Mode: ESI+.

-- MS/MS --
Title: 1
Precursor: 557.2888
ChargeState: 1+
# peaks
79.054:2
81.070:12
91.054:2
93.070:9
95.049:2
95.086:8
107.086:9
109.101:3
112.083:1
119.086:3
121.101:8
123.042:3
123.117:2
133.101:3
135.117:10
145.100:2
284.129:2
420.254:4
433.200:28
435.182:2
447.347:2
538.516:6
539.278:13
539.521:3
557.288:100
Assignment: Mass differences fit H2O to 539.278. Low-mass fragments fit 135.117 C10H15+, 133.101 C10H13+, 123.117 C9H15+, 121.101 C9H13+, 119.086 C9H11+, 109.101 C8H13+, 107.086 C8H11+, 95.086 C7H11+, 93.070 C7H9+, 91.054 C7H7+, 81.070 C6H9+, 79.054 C6H7+. Tentative formulas, best first: C27H45N2O8S+, score 0.39; C30H41N2O8+, score 0.23. Retention 14.2 min.

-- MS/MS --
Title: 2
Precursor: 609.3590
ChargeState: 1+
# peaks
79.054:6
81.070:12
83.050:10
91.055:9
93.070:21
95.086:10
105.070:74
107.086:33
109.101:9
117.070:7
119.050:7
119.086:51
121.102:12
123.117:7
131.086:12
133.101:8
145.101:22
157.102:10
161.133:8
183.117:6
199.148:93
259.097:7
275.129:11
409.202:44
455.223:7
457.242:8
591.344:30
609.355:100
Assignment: Tentative formulas, best first: C40H49O5+, score 0.51. If right, neutral C40H48O5, [M+H]+. Assuming C40H49O5+: fragments: 455.223 C30H31O4+, 409.202 C25H29O5+, 275.129 C16H19O4+, 259.097 C15H15O4+, 199.148 C15H19+, 183.117 C14H15+, 161.133 C12H17+, 157.102 C12H13+, 145.101 C11H13+, 133.101 C10H13+, 131.086 C10H11+, 123.117 C9H15+, 121.102 C9H13+, 119.086 C9H11+, 119.050 C8H7O+, 117.070 C9H9+, 109.101 C8H13+, 107.086 C8H11+, 105.070 C8H9+, 95.086 C7H11+, 93.070 C7H9+, 91.055 C7H7+, 83.050 C5H7O+, 81.070 C6H9+, 79.054 C6H7+. Retention 14.2 min.

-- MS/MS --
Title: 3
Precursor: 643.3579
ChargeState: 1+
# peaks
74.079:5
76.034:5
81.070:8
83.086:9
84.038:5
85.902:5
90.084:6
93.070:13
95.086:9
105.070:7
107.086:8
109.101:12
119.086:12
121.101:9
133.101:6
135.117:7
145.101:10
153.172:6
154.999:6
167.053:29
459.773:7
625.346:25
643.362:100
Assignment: Mass differences fit H2O to 625.346. Low-mass fragments fit 145.101 C11H13+, 135.117 C10H15+, 133.101 C10H13+, 121.101 C9H13+, 119.086 C9H11+, 109.101 C8H13+, 107.086 C8H11+, 105.070 C8H9+, 95.086 C7H11+, 93.070 C7H9+, 83.086 C6H11+, 81.070 C6H9+. Retention 14.4 min.

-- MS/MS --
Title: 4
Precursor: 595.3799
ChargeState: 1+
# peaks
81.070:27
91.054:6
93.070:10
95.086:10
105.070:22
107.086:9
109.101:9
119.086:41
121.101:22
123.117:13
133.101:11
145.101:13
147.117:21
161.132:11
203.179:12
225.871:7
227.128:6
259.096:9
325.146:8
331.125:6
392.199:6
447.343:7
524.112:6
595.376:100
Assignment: Low-mass fragments fit 161.132 C12H17+, 147.117 C11H15+, 145.101 C11H13+, 133.101 C10H13+, 123.117 C9H15+, 121.101 C9H13+, 119.086 C9H11+, 109.101 C8H13+, 107.086 C8H11+, 105.070 C8H9+, 95.086 C7H11+, 93.070 C7H9+, 91.054 C7H7+, 81.070 C6H9+. Possible markers: 91.054 (benzyl or tropylium). Tentative formulas, best first: C28H55N2O11+, score 0.12. Retention 14.5 min.

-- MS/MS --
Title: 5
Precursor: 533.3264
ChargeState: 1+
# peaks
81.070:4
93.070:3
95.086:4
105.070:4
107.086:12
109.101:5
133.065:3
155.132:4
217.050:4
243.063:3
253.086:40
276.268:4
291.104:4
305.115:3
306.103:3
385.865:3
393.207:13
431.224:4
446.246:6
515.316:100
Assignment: Tentative composition C34H45O5+. Retention 14.5 min.
Annotated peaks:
  m/z 515.316 C34H43O4+
  m/z 393.207 C25H29O4+
  m/z 291.104 C19H15O3+
  m/z 253.086 C16H13O3+
  m/z 109.101 C8H13+
  m/z 107.086 C8H11+
  m/z 105.070 C8H9+
  m/z 95.086 C7H11+
Candidates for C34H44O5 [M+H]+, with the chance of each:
  CCCC(=O)OCC(=O)C1CCC2C3CCC4CC(O)(C#Cc5ccc(C(C)=O)cc5)CCC4C3CCC12C: 8%
  CC(C)=CCC1CC2(C)C(=O)C(C(=O)c3ccccc3)=C3OC(C(C)(C)O)CCC1(C)C3(CC=C(C)C)C2=O: 8%
  not listed: 84%

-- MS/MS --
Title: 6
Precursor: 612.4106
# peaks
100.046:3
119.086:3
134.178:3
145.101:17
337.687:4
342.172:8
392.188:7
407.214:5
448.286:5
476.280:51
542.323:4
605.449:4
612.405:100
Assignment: Low-mass fragments fit 145.101 C11H13+, 119.086 C9H11+. Retention 15.5 min.

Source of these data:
Source given for the study: Solanum lycopersicum
Acquired on: Q Exactive
Preparation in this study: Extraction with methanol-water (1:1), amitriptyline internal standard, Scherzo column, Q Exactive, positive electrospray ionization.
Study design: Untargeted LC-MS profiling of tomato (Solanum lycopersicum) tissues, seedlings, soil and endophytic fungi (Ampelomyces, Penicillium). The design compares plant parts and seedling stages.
Run details: material: soil; method: Scherzo column, positive ESI, Q Exactive; extract: methanol-water (1:1)
Data set: Tomato Endophyte Positive Mode
Accession: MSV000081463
